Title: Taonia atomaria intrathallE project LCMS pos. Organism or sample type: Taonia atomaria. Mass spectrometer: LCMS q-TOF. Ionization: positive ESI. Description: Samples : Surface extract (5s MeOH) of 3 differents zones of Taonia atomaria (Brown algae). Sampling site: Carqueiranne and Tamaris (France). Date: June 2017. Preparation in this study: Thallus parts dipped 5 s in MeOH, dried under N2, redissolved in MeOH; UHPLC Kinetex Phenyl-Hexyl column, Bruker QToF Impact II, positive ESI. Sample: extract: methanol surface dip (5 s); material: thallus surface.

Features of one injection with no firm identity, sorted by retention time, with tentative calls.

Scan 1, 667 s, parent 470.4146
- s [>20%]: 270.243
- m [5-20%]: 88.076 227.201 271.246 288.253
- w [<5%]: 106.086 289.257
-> Tentatively 2-[dodecanoyl(2-hydroxyethyl)amino]ethyl dodecanoate, CCCCCCCCCCCC(=O)OCCN(CCO)C(=O)CCCCCCCCCCC or a related isomer (C28H55NO4, [M+H]+). (p = 0.70).
Structure candidates for C28H55NO4 [M+H]+, most likely first: 70% 2-[dodecanoyl(2-hydroxyethyl)amino]ethyl dodecanoate, CCCCCCCCCCCC(=O)OCCN(CCO)C(=O)CCCCCCCCCCC; 30% none of these
Peaks: 288.253 = C16H34NO3+; 270.243 = C16H32NO2+; 227.201 = C14H27O2+; 106.086 = C4H12NO2+; 88.076 = C4H10NO+

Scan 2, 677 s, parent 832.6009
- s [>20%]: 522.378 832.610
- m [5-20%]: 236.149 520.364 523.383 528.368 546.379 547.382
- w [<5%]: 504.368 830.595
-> Best ion formula, uncertain: C52H82NO7+.
Peaks: 832.610 = precursor; 546.379 = C32H52NO6+; 528.368 = C32H50NO5+; 522.378 = C30H52NO6+; 520.364 = C30H50NO6+; 504.368 = C30H50NO5+; 236.149 = C10H22NO5+

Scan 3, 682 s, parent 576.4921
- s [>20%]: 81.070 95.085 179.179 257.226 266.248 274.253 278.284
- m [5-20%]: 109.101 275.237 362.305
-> A weak lead: Cer 36:4;O3, C36H65NO4, [M+H]+. (p = 0.68).
Peaks: 362.305 = C23H40NO2+; 278.284 = C19H36N+; 275.237 = C19H31O+; 274.253 = C19H32N+; 266.248 = C17H32NO+; 257.226 = C19H29+; 179.179 = C13H23+; 109.101 = C8H13+; 95.085 = C7H11+; 81.070 = C6H9+

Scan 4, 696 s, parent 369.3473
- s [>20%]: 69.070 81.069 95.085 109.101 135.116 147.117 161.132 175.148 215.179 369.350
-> Tentatively 5-beta-cholestan-3-beta,6-beta-diol, CC(C)CCCC(C)C1CCC2C3CC(O)C4CC(O)CCC4(C)C3CCC12C or a related isomer (C27H48O2, [M+H-2H2O]+). (p = 0.67).
Structure candidates, most likely first: 30% Cholesterol, CC(C)CCCC(C)C1CCC2C3CC=C4CC(O)CCC4(C)C3CCC12C as [M+H-H2O]+; 5% 5-beta-cholestan-3-beta,6-beta-diol, CC(C)CCCC(C)C1CCC2C3CC(O)C4CC(O)CCC4(C)C3CCC12C as [M+H-2H2O]+; 65% none of these
Peaks: 369.350 = precursor; 215.179 = C16H23+; 175.148 = C13H19+; 161.132 = C12H17+; 147.117 = C11H15+; 135.116 = C10H15+; 109.101 = C8H13+; 95.085 = C7H11+; 81.069 = C6H9+; 69.070 = C5H9+

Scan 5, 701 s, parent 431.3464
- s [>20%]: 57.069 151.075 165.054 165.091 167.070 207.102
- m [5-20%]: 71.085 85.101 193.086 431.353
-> C28H47O3+; most likely C28H46O3 as [M+H]+. No structure assigned. Class: Prenol lipids. (p = 0.75).
Structure candidates for C28H46O3 [M+H]+, most likely first: 25% CC(=CCC1=C(O)C(C)=C(C)C(=O)C1=O)CCCC(C)CCCC(C)CCCC(C)C; 19% CC1=C(C)C2=C(CCC(C)(CCCC(C)CCCC(C)CCCC(C)C)O2)C(=O)C1=O; 3% 2-hexadecyl-2,7,8-trimethyl-3,4-dihydrochromene-5,6-dione, CCCCCCCCCCCCCCCCC1(C)CCC2=C(O1)C(C)=C(C)C(=O)C2=O; 53% none of these
Peaks: 431.353 = precursor; 207.102 = C12H15O3+; 193.086 = C11H13O3+; 167.070 = C9H11O3+; 165.091 = C10H13O2+; 165.054 = C9H9O3+; 151.075 = C9H11O2+; 85.101 = C6H13+; 71.085 = C5H11+; 57.069 = C4H9+

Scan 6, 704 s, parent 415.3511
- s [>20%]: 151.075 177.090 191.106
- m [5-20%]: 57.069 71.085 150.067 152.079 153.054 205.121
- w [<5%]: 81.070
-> Best ion formula, uncertain: C28H47O2+. Class: Prenol lipids. (p = 0.87).
Structure candidates for C28H46O2 [M+H]+, most likely first: 28% CC(C)=CCCC(C)CCCC(C)CCCC1(C)CCc2cc(O)c(C)c(C)c2O1; 13% CC(C)=CCCC(C)CCCC(C)CCCC1(C)CCc2c(C)c(O)cc(C)c2O1; 59% none of these
Peaks: 177.090 = C11H13O2+; 151.075 = C9H11O2+; 81.070 = C6H9+; 71.085 = C5H11+; 57.069 = C4H9+

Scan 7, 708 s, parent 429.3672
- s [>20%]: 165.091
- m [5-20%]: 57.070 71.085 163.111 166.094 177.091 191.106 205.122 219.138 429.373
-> Composition C29H49O2+; not identified further. A better scan would help confirm this. (p = 0.93).
Structure candidates, most likely first: 10% Cc1c(C)c2c(c(C)c1O)C=CC(C)(CCCC(C)CCCC(C)CCCC(C)C)O2 as [M+H]+; 7% Tocopherylquinone, CC1=C(C)C(=O)C(CCC(C)(O)CCCC(C)CCCC(C)CCCC(C)C)=C(C)C1=O as [M+H-H2O]+; 3% Cc1c(C)c2c(c(C)c1O)CCC(C)(CCCC(C)CCCC(C)CCCC(C)(C)O)O2 as [M+H-H2O]+; 3% 13-hydroxy-alpha-tocopherol, Cc1c(C)c2c(c(C)c1O)CCC(C)(CCCC(C)CCCC(C)CCCC(C)CO)O2 as [M+H-H2O]+; 77% none of these
Peaks: 429.373 = precursor; 219.138 = C14H19O2+; 205.122 = C13H17O2+; 191.106 = C12H15O2+; 177.091 = C11H13O2+; 165.091 = C10H13O2+; 163.111 = C11H15O+; 71.085 = C5H11+; 57.070 = C4H9+

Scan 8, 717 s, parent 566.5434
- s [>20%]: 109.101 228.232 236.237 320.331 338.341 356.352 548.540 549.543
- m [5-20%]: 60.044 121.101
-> A weak lead: Cer 36:1;O2, C36H71NO3, [M+H]+. A better scan would help confirm this. (p = 0.51).
Peaks: 548.540 = C36H70NO2+; 356.352 = C22H46NO2+; 338.341 = C22H44NO+; 320.331 = C22H42N+; 236.237 = C16H30N+; 228.232 = C14H30NO+; 121.101 = C9H13+; 109.101 = C8H13+; 60.044 = C2H6NO+
